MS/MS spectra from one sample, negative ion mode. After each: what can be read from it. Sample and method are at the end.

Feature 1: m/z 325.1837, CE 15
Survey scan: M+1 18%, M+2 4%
{183.013, 100} "C8H7O3S-"
{325.183, 98} "C18H29O3S- precursor"
{119.051, 14} "C8H7O-"
{197.028, 8} "C9H9O3S-"
{209.887, 6}
{184.020, 6}
{184.015, 5}
{170.820, 5}
{120.053, 4}
{251.830, 4}
{254.096, 4}
{184.009, 4}
{103.947, 3}
{185.023, 3}
{245.085, 3}
{170.007, 3}
{169.878, 2}
{219.203, 2}
{119.934, 2}
{281.126, 2}
{211.044, 2}
{196.021, 2}
Annotation: Ion C18H29O3S-, likely [M-H]- of C18H30O3S; structure open. Class: Benzene and substituted derivatives. A better scan would help confirm this. Confidence 0.93. RT = 8.5 min.
Possible structures for C18H30O3S [M-H]- (probability): 4-dodecan-2-ylbenzenesulfonic acid, CCCCCCCCCCC(C)c1ccc(S(=O)(=O)O)cc1 (0.16) | 4-dodecan-3-ylbenzenesulfonic acid, CCCCCCCCCC(CC)c1ccc(S(=O)(=O)O)cc1 (0.11) | 4-dodecan-4-ylbenzenesulfonic acid, CCCCCCCCC(CCC)c1ccc(S(=O)(=O)O)cc1 (0.05) | 4-dodecan-5-ylbenzenesulfonic acid, CCCCCCCC(CCCC)c1ccc(S(=O)(=O)O)cc1 (0.03) | not listed (0.65)

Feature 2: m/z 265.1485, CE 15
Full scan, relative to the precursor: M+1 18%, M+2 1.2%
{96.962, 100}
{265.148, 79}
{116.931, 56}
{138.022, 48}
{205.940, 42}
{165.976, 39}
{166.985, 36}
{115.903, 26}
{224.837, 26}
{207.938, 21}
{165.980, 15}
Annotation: Tentative composition C12H25O4S-. A better scan would help confirm this. Much of the strong signal is not assigned to this ion. RT = 8.6 min

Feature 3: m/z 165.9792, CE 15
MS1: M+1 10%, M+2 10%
{134.007, 100} "C7H4NS- (loss of S)"
{57.977, 38} "CNS-"
{136.003, 24}
{165.981, 13} "C7H4NS2- precursor"
Annotation: [M-H]- of C7H5NS2; a weak lead is 2-Mercaptobenzothiazole, Sc1nc2ccccc2s1 or something close to it. Confidence 0.61. RT = 8.7 min.
Possible structures for C7H5NS2 [M-H]- (probability): 2-Mercaptobenzothiazole, Sc1nc2ccccc2s1 (0.34) | 1,2-benzodithiol-3-imine, N=c1ssc2ccccc12 (0.06) | 1H-2,1-benzothiazole-3-thione, S=c1s[nH]c2ccccc12 (0.04) | 1,3-benzodithiol-2-imine, N=c1sc2ccccc2s1 (0.03) | [S-][n+]1csc2ccccc21 (in silico) (0.03) | not listed (0.50)

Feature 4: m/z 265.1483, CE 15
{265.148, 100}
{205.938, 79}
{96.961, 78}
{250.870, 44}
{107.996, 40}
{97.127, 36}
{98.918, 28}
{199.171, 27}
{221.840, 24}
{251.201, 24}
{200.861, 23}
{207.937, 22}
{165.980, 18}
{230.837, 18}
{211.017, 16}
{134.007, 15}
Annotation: Tentative composition C12H25O4S-. A better scan would help confirm this. Much of the strong signal is not assigned to this ion. RT = 8.7 min

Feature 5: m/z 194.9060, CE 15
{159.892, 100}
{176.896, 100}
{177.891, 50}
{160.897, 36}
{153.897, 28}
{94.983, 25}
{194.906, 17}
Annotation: Likely inorganic or metal-containing ion. Confidence 0.80. The spectrum may be mixed. RT = 8.7 min

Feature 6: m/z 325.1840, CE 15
{183.011, 100} "C8H7O3S-"
{325.179, 72}
{119.051, 30} "C8H7O-"
{214.161, 16}
{99.925, 11}
{107.063, 11}
{184.012, 11}
{246.227, 11}
{292.797, 11}
{100.934, 10}
{146.938, 10}
{134.148, 9}
{167.860, 9}
{184.018, 9}
{170.002, 8}
Annotation: Ion C18H29O3S-, likely [M-H]- of C18H30O3S; structure open. Class: Benzene and substituted derivatives. A better scan would help confirm this. Confidence 0.89. The spectrum may be mixed. RT = 8.8 min.
Possible structures for C18H30O3S [M-H]- (probability): Dodecylbenzenesulfonic acid, CCCCCCCCCCCCc1ccc(S(=O)(=O)O)cc1 (0.30) | 4-dodecan-3-ylbenzenesulfonic acid, CCCCCCCCCC(CC)c1ccc(S(=O)(=O)O)cc1 (0.06) | not listed (0.64)

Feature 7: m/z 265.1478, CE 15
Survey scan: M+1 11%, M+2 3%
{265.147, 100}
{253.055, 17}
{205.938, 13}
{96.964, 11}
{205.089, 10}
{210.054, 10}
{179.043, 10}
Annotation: Tentative composition C12H25O4S-. RT = 8.8 min

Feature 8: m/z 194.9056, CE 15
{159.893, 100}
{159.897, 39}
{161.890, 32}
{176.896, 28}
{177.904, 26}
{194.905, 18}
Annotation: Likely inorganic or metal-containing ion. Confidence 0.80. The spectrum may be mixed. RT = 8.8 min

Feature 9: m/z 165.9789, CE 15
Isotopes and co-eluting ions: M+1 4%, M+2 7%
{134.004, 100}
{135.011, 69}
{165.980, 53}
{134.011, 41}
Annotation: Tentative composition C7H4NS2-. A better scan would help confirm this. Much of the strong signal is not assigned to this ion. RT = 8.9 min

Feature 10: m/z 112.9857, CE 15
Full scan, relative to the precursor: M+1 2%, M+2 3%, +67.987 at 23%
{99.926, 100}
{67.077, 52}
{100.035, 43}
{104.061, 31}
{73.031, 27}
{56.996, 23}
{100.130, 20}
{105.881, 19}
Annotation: Tentative composition C2F3O2-. Much of the strong signal is not assigned to this ion. RT = 9.0 min

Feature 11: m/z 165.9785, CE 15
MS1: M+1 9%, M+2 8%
{134.008, 100} "C7H4NS- (loss of S)"
{165.979, 34} "C7H4NS2- precursor"
{135.010, 19}
Annotation: [M-H]- of C7H5NS2; probably 2-Mercaptobenzothiazole, Sc1nc2ccccc2s1 or a near isomer. Class: Benzothiazoles. Confidence 0.75. RT = 9.1 min.
Possible structures for C7H5NS2 [M-H]- (probability): 2-Mercaptobenzothiazole, Sc1nc2ccccc2s1 (0.43) | 1,2-benzodithiol-3-imine, N=c1ssc2ccccc12 (0.06) | not listed (0.51)

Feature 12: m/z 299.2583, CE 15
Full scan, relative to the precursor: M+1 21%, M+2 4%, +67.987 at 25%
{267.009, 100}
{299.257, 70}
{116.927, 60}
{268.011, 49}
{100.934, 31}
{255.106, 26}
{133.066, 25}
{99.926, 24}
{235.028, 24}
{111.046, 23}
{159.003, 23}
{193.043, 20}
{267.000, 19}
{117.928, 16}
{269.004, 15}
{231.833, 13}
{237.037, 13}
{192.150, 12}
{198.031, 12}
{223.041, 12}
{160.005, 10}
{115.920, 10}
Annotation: Tentative composition C18H35O3-. A better scan would help confirm this. RT = 9.1 min

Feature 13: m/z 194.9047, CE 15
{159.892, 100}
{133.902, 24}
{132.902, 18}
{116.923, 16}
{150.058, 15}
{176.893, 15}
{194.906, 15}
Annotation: Likely inorganic or metal-containing ion. Confidence 0.80. The spectrum may be mixed. RT = 9.1 min

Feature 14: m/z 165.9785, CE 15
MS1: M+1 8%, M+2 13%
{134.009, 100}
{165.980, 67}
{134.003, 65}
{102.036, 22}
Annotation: Ion formula C7H4NS2-; adduct and structure open. A better scan would help confirm this. Much of the strong signal is not assigned to this ion. RT = 9.2 min

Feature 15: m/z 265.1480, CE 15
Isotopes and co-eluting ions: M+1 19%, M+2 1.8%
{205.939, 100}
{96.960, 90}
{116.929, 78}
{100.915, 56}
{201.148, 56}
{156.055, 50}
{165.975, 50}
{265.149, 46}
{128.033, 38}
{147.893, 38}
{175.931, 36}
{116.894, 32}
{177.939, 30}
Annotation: Tentative composition C12H25O4S-. A better scan would help confirm this. Much of the strong signal is not assigned to this ion. RT = 9.2 min

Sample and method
Instrument: Waters SYNAPT G2-S
